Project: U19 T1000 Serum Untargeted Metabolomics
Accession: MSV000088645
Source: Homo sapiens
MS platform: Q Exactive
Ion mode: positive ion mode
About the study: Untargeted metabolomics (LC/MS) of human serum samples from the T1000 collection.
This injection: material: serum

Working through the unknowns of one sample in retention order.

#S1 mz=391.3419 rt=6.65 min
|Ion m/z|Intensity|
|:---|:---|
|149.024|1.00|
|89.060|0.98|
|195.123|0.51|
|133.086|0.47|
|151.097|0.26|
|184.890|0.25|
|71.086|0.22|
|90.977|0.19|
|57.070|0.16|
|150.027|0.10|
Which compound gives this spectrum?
The ion is C22H47O5+. Likely class: Organooxygen compounds.
Peaks: m/z 195.123 C8H19O5+; m/z 151.097 C6H15O4+; m/z 71.086 C5H11+; m/z 57.070 C4H9+

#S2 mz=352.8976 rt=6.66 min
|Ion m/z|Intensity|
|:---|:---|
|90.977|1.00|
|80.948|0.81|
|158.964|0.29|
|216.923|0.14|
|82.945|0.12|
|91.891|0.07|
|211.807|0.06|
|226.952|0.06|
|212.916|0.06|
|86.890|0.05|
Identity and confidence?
Reads as inorganic or metal-containing ion.

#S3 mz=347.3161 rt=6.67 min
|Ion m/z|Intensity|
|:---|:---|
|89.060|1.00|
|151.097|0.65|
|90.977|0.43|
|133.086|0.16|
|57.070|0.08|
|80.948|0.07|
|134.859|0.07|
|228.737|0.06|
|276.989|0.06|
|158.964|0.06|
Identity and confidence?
[M+H]+ of C20H42O4; probably 2-[2-(2-tetradecoxyethoxy)ethoxy]ethanol, CCCCCCCCCCCCCCOCCOCCOCCO or a near isomer. Likely class: Organooxygen compounds.
Peaks: m/z 151.097 C6H15O4+; m/z 57.070 C4H9+
Ranked candidates for C20H42O4 [M+H]+: 2-[2-(2-tetradecoxyethoxy)ethoxy]ethanol, CCCCCCCCCCCCCCOCCOCCOCCO, p=71%; other, p=29%

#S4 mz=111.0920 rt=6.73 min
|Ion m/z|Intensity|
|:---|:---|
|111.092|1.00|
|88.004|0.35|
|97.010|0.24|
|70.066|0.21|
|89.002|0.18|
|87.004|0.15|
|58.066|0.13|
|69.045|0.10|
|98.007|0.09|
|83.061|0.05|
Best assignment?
The ion is C6H11N2+. This scan alone may not settle the call.

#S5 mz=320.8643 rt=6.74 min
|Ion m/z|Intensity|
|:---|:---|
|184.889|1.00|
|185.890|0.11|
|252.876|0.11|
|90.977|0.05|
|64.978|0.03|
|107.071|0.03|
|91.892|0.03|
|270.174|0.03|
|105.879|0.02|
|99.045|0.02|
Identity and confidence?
Reads as inorganic or metal-containing ion.

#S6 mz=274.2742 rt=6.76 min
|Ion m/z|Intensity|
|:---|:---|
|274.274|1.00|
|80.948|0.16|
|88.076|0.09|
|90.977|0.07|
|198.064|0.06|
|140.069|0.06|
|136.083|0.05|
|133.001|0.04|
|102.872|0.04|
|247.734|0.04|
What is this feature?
Tentative composition C16H36NO2+.

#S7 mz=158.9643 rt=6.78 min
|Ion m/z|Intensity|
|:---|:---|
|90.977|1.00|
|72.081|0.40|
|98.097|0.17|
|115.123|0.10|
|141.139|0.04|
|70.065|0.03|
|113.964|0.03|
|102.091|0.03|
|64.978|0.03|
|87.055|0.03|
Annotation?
Formula: undetermined. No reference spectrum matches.

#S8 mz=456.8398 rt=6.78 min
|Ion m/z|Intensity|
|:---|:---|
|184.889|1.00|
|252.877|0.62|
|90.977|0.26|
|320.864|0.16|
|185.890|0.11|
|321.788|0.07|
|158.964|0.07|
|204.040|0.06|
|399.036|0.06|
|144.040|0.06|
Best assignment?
Reads as inorganic or metal-containing ion.

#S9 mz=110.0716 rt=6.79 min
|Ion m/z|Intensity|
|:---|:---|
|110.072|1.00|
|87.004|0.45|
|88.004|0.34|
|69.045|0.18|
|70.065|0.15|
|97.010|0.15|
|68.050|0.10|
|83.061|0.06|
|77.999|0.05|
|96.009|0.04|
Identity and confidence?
The ion is C5H8N3+. This scan alone may not settle the call.

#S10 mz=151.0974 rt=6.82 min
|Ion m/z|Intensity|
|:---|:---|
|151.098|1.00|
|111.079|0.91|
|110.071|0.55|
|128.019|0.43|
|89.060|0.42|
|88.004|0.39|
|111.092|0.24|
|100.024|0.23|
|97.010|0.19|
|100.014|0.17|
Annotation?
Tentative composition C7H11N4+.
Peaks: m/z 151.098 C7H11N4+ (precursor); m/z 111.092 C6H11N2+ (CN2 lost); m/z 110.071 C5H8N3+ (C2H3N lost)

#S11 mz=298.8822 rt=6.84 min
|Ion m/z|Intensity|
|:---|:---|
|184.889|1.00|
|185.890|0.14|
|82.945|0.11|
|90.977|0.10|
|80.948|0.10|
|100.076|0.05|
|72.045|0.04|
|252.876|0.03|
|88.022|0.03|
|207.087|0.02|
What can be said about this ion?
Reads as inorganic or metal-containing ion.

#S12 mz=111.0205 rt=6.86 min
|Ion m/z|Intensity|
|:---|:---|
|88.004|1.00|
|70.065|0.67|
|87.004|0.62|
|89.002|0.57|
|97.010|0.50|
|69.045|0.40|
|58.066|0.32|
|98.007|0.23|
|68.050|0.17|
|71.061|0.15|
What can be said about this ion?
Formula: undetermined. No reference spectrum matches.

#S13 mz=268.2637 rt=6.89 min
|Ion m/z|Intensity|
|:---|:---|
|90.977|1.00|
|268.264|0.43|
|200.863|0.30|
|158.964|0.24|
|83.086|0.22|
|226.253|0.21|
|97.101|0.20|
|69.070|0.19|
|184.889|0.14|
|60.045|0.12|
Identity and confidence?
Tentative composition C17H34NO+. This scan alone may not settle the call. Some main peaks are unassigned, so the spectrum may be mixed.

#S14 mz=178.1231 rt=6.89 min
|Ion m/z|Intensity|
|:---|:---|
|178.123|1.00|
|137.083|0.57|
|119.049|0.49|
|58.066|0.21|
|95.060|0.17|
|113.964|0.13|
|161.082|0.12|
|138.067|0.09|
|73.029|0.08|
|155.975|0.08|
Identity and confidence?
Likely formula C11H16NO ([M]+, ion C11H16NO+).

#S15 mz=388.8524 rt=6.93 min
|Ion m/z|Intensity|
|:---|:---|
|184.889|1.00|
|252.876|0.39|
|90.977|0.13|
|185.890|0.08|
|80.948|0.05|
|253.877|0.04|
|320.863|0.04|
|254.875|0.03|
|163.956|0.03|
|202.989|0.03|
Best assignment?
Reads as inorganic or metal-containing ion.
